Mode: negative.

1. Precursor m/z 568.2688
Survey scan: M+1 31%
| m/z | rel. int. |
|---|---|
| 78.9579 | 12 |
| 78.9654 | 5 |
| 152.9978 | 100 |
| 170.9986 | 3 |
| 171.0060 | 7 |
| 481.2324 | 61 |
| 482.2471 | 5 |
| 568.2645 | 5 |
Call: Tentatively the lipid LPS 22:6 (C28H44NO9P, [M-H]-). Retention 232 s.
Peak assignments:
  568.2645 precursor
  171.0060 C3H8O6P-
  78.9579 O3P-

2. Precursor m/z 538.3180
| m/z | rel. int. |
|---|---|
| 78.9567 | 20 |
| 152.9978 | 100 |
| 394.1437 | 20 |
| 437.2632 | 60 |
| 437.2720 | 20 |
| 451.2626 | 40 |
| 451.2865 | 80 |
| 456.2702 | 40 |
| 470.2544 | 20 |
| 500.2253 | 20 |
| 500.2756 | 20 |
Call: Tentatively the lipid LPS 19:0 (C25H50NO9P, [M-H]-). Retention 232 s.

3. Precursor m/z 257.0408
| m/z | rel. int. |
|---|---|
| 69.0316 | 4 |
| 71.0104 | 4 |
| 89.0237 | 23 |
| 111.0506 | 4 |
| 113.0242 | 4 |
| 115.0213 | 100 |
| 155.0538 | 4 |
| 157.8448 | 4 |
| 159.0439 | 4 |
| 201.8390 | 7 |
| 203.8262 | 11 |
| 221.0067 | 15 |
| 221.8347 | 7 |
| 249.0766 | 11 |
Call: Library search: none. Formula candidates: C11H14O3PS-, score 0.17. Fragments with one fitting formula: 89.0237 C3H5O3-. Commonly read as 89.0237 (lactate), though other structures fit. The spectrum may be mixed. Retention 233 s.

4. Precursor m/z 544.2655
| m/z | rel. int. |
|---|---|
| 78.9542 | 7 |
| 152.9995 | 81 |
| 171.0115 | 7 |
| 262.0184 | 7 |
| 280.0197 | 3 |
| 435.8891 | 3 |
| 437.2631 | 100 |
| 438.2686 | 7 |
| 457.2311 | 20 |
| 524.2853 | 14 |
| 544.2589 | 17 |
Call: The ion is C24H44NNaO9P-. This ion alone may not settle the call. Retention 234 s.

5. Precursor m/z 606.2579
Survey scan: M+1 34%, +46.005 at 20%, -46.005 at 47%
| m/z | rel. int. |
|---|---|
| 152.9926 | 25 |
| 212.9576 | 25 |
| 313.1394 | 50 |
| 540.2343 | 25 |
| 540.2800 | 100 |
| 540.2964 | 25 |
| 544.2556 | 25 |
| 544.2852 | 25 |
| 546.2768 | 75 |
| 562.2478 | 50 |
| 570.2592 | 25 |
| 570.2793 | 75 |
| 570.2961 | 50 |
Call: Tentative composition C28H46ClNO9P-. This ion alone may not settle the call. Retention 234 s.

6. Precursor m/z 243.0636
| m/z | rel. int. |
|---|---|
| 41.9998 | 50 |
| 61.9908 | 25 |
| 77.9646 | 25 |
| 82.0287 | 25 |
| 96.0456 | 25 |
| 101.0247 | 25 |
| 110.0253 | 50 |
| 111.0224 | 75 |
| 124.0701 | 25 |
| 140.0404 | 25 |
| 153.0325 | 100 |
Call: Tentative composition C9H11N2O6-. Some main peaks are unassigned, so the spectrum may be mixed. Retention 235 s.

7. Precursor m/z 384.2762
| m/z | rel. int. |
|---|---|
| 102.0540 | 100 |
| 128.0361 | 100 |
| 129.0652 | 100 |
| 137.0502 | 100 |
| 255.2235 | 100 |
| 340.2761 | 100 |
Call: Tentative composition C21H38NO5-. The spectrum may be mixed. Retention 235 s.

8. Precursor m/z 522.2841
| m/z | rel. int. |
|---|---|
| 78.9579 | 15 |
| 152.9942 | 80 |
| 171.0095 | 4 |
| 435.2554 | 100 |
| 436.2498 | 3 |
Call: The ion is C24H45NO9P-. Retention 235 s.

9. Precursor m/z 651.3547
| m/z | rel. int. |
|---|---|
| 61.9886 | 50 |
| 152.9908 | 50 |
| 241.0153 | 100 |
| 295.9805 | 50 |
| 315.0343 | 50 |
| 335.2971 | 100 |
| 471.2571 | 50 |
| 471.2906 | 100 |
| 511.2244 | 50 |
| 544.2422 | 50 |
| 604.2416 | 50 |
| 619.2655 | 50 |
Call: Tentative composition C31H56O12P-. Retention 235 s.
Peak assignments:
  471.2906 C25H44O6P-
  471.2571 C24H39O9-
  335.2971 C22H39O2-

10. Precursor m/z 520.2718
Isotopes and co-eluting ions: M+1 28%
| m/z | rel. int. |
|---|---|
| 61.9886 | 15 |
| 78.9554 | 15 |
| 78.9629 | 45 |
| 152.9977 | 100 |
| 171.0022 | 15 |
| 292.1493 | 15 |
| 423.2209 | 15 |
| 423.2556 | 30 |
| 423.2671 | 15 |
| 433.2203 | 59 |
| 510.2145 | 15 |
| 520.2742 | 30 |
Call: The ion is C24H43NO9P-. A better scan would help confirm this. Retention 236 s.

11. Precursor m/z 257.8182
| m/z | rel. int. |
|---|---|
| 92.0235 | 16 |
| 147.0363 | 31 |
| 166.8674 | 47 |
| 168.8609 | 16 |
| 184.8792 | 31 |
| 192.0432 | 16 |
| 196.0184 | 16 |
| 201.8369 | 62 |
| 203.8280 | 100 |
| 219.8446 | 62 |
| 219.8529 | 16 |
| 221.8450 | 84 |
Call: Reads as inorganic or metal-containing ion. Retention 236 s.

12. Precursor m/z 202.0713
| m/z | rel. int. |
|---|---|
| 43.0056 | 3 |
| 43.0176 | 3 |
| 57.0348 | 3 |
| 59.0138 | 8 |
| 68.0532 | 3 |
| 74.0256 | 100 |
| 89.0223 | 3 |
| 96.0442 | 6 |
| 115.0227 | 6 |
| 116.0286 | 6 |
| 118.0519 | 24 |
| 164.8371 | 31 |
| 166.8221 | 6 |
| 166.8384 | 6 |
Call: Tentative composition C8H12NO5-. Retention 237 s.
Peak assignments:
  118.0519 C4H8NO3- (loss of C4H4O2)
  96.0442 C5H6NO-
  74.0256 C2H4NO2-
  59.0138 C2H3O2-

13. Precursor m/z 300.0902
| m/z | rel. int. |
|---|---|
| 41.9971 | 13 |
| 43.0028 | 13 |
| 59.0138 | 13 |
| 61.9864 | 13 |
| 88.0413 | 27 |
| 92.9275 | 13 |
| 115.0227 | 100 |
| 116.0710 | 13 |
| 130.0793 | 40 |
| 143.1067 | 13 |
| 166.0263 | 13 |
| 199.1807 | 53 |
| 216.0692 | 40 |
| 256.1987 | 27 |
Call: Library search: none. No confident formula. Fragments with one fitting formula: 116.0710 C5H10NO2-, 88.0413 C3H6NO2-, 59.0138 C2H3O2-. Retention 237 s.

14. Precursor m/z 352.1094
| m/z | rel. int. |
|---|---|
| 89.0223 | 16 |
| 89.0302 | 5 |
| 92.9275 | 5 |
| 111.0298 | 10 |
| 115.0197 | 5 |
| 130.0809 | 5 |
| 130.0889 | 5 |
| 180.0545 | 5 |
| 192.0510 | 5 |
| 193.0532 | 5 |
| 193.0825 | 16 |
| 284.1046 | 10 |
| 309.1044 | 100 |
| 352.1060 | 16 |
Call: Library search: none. No confident formula. Precursor loses HNCO to 309.1044. Retention 237 s.

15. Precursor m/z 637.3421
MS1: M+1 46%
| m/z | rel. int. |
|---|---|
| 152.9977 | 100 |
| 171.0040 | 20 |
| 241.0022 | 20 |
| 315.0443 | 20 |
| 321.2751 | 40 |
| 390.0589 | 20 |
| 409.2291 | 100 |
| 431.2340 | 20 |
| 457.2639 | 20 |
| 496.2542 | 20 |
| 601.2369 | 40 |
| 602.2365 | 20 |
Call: Tentative composition C30H54O12P-. A better scan would help confirm this. Retention 237 s.

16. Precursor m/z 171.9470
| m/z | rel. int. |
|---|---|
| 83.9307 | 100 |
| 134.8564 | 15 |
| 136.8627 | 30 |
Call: Reads as inorganic or metal-containing ion. A better scan would help confirm this. The spectrum may be mixed. Retention 237 s.

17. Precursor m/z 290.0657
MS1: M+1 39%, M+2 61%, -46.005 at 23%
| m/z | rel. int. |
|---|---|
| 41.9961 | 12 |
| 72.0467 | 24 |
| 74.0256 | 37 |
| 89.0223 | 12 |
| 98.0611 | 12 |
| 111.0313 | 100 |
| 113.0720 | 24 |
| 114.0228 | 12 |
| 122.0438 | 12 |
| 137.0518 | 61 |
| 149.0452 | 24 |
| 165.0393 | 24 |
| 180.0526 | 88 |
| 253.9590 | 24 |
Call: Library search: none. No confident formula. Precursor loses C2H8NO4P to 149.0452. Fragments with one fitting formula: 113.0720 C5H9N2O-, 74.0256 C2H4NO2-, 72.0467 C3H6NO-. Commonly read as 74.0256 (glycinate), though other structures fit. Retention 237 s.

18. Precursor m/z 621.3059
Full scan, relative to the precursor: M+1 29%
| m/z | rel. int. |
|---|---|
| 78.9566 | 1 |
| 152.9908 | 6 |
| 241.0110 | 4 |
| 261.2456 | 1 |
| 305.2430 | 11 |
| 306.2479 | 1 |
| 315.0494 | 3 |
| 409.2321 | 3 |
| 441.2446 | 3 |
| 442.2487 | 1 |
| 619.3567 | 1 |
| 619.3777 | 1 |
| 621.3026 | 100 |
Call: The ion is C29H50O12P-. Likely class: Glycerophospholipids. Retention 238 s.
Peak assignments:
  621.3026 precursor
  241.0110 C6H10O8P-

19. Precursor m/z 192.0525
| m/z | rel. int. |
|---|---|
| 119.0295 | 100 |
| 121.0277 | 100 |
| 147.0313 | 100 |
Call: Tentative composition C7H6N5O2-. Retention 239 s.
Peak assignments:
  121.0277 C5H3N3O-•
Structure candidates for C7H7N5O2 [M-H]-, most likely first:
  6-(hydroxymethyl)-2-imino-1H-pteridin-4-ol, N=c1nc(O)c2nc(CO)cnc2[nH]1 0.49
  none of these 0.51

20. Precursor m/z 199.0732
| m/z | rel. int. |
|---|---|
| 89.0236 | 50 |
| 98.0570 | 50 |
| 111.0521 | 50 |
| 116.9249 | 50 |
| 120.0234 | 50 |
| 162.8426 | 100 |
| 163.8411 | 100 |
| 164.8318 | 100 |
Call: Tentative composition C8H11N2O4-. The call may need more than this one scan. Some main peaks are unassigned, so the spectrum may be mixed. Retention 239 s.

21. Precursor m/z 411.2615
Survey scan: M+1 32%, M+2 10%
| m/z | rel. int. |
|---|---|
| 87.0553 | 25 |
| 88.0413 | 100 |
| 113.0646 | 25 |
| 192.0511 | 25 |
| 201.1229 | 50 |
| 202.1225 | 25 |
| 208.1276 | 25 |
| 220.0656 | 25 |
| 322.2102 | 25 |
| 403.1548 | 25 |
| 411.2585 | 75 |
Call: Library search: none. No confident formula. Fragments with one fitting formula: 88.0413 C3H6NO2-, 87.0553 C3H7N2O-. Retention 240 s.

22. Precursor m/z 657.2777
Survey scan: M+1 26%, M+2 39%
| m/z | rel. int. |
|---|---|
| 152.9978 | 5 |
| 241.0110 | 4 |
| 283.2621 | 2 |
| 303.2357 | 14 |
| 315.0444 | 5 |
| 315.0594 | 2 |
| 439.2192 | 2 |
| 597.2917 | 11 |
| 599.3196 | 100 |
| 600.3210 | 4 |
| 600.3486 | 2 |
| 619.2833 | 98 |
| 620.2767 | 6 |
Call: Tentative composition C29H51ClO12P-. This ion alone may not settle the call. Some main peaks are unassigned, so the spectrum may be mixed. Retention 240 s.

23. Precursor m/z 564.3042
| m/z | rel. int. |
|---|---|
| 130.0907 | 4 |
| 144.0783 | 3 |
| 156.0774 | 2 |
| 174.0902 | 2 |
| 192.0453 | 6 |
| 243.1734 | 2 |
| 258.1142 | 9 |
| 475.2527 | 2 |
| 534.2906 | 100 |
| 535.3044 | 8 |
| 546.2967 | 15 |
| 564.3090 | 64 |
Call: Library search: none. No confident formula. Precursor loses CH2O to 534.2906. Retention 241 s.

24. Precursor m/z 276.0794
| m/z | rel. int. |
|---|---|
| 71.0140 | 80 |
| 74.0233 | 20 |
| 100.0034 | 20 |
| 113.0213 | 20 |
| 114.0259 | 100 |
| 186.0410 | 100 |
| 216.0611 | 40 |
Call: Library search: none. No confident formula. Precursor loses C6H10O5 to 114.0259. Fragments with one fitting formula: 71.0140 C3H3O2-. Retention 242 s.

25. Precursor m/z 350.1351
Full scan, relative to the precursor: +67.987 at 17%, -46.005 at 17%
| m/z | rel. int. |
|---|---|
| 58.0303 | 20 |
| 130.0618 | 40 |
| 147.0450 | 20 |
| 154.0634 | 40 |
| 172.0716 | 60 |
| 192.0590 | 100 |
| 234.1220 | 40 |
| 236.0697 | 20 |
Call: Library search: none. Formula candidates: C16H20N3O6-, score 0.60. Under C16H20N3O6-: main product ions: 172.0716 C6H10N3O3-, 147.0450 C9H7O2-, 130.0618 C4H8N3O2-, 58.0303 C2H4NO-. Retention 242 s.

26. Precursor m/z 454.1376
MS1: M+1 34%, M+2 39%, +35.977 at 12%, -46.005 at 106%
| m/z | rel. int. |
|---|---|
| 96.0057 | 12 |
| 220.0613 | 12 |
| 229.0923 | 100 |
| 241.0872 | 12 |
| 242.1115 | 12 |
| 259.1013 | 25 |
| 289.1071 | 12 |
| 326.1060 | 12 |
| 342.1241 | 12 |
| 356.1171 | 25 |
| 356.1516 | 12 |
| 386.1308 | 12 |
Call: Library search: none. No confident formula. Retention 243 s.

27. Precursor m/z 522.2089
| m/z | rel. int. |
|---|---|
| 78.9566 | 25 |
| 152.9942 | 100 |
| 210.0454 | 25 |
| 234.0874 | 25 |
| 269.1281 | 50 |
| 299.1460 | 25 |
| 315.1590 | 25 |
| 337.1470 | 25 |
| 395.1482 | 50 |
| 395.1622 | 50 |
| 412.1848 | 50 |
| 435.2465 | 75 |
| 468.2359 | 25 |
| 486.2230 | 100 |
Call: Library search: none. No confident formula. Retention 243 s.

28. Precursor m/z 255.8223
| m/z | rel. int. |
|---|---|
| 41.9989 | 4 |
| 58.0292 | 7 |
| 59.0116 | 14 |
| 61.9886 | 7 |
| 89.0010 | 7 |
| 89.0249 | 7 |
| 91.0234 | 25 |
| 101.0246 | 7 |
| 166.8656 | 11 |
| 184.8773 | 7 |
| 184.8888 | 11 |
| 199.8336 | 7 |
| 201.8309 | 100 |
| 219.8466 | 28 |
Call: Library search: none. No confident formula. The spectrum may be mixed. Retention 243 s.

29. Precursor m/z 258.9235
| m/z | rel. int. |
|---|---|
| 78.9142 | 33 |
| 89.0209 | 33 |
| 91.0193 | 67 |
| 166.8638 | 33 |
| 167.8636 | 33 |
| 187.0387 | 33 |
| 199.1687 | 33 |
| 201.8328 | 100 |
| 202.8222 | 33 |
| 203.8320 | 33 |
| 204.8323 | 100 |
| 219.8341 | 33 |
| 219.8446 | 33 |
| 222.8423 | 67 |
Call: Reads as inorganic or metal-containing ion. Retention 243 s.

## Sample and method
Organism: Homo sapiens
Acquired on: ABI Sciex 6600 TripleTOF
Study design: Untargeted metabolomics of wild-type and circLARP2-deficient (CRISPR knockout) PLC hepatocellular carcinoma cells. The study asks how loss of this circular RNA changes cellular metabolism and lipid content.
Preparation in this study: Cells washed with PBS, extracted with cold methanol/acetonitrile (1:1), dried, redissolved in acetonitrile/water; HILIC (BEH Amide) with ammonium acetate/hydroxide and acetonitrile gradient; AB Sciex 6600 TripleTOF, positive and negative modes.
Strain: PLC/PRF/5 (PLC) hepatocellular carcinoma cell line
Material: Cultured cells
Genotype: wild type
This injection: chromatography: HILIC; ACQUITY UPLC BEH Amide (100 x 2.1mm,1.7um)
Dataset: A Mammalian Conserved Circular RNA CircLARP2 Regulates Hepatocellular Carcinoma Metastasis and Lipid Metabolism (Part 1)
